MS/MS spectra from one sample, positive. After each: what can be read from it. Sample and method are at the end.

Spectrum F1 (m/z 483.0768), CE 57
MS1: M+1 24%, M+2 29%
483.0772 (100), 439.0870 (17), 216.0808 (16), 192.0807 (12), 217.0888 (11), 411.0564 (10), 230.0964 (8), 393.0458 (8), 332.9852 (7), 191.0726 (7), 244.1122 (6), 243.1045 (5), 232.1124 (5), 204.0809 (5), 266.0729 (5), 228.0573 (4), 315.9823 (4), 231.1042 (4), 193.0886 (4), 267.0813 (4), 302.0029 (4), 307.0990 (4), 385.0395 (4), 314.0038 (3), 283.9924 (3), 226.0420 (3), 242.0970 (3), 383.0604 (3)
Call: Losses from the precursor: CO2 to 439.0870. RT = 25 s

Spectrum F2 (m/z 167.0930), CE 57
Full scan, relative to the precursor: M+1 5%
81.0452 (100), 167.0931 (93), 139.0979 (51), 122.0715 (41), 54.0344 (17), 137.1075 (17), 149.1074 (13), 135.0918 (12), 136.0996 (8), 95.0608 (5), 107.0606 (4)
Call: Tentatively 4-amino-5-formamidomethyl-2-methylpyrimidine, Cc1ncc(CNC=O)c(N)n1 (C7H10N4O, [M+H]+). RT = 107 s.
Peak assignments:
  54.0344: C3H4N+
  81.0452: C4H5N2+ (C3H6N2O lost)
  95.0608: C5H7N2+ (C2H4N2O lost)
  107.0606: C6H7N2+ (CH4N2O lost)
  122.0715: C6H8N3+ (CH3NO lost)
  139.0979: C6H11N4+ (CO lost)
  167.0931: C7H11N4O+ (precursor)
Ranked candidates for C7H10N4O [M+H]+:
  4-amino-5-formamidomethyl-2-methylpyrimidine, Cc1ncc(CNC=O)c(N)n1 (65%)
  none of these (35%)

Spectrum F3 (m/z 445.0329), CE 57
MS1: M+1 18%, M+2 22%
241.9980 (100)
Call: Ranked ion formulas (unconfirmed): C19H18BrN4O2S+ 0.10. RT = 139 s

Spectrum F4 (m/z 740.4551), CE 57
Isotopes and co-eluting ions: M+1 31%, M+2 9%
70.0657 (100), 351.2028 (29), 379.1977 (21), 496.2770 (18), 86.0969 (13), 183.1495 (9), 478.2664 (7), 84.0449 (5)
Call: By mass alone: 86.0969 C5H12N+, 84.0449 C4H6NO+, 70.0657 C4H8N+. RT = 122 s

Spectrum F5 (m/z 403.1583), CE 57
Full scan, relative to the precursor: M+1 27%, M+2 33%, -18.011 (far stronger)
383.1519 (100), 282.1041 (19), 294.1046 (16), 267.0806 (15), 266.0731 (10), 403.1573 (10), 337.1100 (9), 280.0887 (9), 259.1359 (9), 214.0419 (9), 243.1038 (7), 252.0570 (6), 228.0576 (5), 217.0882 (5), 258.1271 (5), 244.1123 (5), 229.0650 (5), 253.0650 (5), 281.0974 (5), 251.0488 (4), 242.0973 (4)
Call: Ion C22H25ClFN2O2+, likely [M+H]+ of C22H24ClFN2O2; structure open. RT = 24 s

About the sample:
MS platform: Thermo Q Exactive HF hybrid Orbitrap
Preparation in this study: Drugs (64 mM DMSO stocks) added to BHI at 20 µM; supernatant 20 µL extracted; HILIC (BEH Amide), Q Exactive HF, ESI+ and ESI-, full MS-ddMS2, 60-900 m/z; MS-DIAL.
Dose: 20 µM
Medium: Brain Heart Infusion
Run type: medium control
Treatment: Loratadine
Material: bacterial growth medium
Project: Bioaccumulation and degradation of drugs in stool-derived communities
